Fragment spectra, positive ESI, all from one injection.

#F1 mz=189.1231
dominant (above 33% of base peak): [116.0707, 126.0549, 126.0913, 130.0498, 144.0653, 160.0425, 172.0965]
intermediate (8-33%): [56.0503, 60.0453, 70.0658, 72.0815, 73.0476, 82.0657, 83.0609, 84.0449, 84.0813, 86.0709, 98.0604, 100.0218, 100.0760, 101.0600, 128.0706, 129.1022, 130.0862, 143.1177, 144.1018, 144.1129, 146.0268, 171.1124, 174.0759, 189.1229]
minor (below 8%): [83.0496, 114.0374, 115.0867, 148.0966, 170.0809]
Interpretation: Ion C8H17N2O3+, likely [M+H]+ of C8H16N2O3; structure open. (p = 0.84). Observed at 8.3 min. Energy setting: 30.
Fragment ions: 56.0503 C3H6N+; 60.0453 C2H6NO+; 70.0658 C4H8N+; 72.0815 C4H10N+; 82.0657 C5H8N+; 83.0496 C5H7O+; 83.0609 C4H7N2+; 84.0449 C4H6NO+; 84.0813 C5H10N+; 98.0604 C5H8NO+ loss of C3H9NO2; 100.0760 C5H10NO+ loss of C3H7NO2; 101.0600 C5H9O2+ loss of C3H8N2O; 115.0867 C5H11N2O+ loss of C3H6O2; 116.0707 C5H10NO2+ loss of C3H7NO; 126.0549 C6H8NO2+ loss of C2H9NO; 126.0913 C7H12NO+ loss of CH5NO2; 128.0706 C6H10NO2+ loss of C2H7NO; 129.1022 C6H13N2O+ loss of C2H4O2; 130.0498 C5H8NO3+ loss of C3H9N; 130.0862 C6H12NO2+ loss of C2H5NO; 143.1177 C7H15N2O+ loss of CH2O2; 144.0653 C6H10NO3+ loss of C2H7N; 144.1018 C7H14NO2+ loss of CH3NO; 148.0966 C6H14NO3+ loss of C2H3N; 171.1124 C8H15N2O2+ loss of H2O; 172.0965 C8H14NO3+ loss of NH3; 189.1229 C8H17N2O3+ precursor

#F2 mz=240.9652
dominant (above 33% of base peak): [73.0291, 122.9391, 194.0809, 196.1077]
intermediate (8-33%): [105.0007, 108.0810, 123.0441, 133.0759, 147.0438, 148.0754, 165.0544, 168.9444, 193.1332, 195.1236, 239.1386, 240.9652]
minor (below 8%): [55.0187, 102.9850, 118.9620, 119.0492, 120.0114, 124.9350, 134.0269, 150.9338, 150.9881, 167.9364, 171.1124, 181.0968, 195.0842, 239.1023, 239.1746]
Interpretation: Tentative composition C6H9O4S3+. Another ion of the same compound would help confirm this. Some main peaks are unassigned, so the spectrum may be mixed. Observed at 8.3 min. Energy setting: 30.

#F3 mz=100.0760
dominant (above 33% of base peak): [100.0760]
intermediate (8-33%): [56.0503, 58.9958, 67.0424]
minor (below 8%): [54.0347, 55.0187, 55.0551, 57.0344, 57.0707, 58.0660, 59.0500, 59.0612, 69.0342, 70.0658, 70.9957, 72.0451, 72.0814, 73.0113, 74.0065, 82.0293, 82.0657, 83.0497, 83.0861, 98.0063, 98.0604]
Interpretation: Ion C5H10NO+, likely [M+H]+ of C5H9NO; structure open. (p = 0.75). Observed at 8.4 min. Energy setting: 30.
Fragment ions: 54.0347 C3H4N+ loss of C2H6O; 55.0187 C3H3O+ loss of C2H7N; 55.0551 C4H7+ loss of CH3NO; 56.0503 C3H6N+ loss of C2H4O; 57.0344 C3H5O+ loss of C2H5N; 57.0707 C4H9+ loss of HNCO; 58.0660 C3H8N+ loss of C2H2O; 59.0500 C3H7O+ loss of C2H3N; 69.0342 C4H5O+ loss of CH5N; 70.0658 C4H8N+ loss of CH2O; 72.0451 C3H6NO+ loss of C2H4; 72.0814 C4H10N+ loss of CO; 82.0657 C5H8N+ loss of H2O; 83.0497 C5H7O+ loss of NH3; 100.0760 C5H10NO+ precursor
Structure candidates for C5H11NO2 [M+H-H2O]+, most likely first: 11% 5-aminopentanoate, NCCCCC(=O)O; 89% other

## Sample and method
Organism: Mus musculus gut microbiota
Acquired on: Thermo Q Exactive Orbitrap
This injection: method: HILIC positive mode; treatment: 13C-cellulose; dose: 4 g/L; time: 24 h; material: culture medium of fecal microbiota; chromatography: HILIC; SeQuant ZIC-HILIC (150 x 2.1mm, 5um)
Title: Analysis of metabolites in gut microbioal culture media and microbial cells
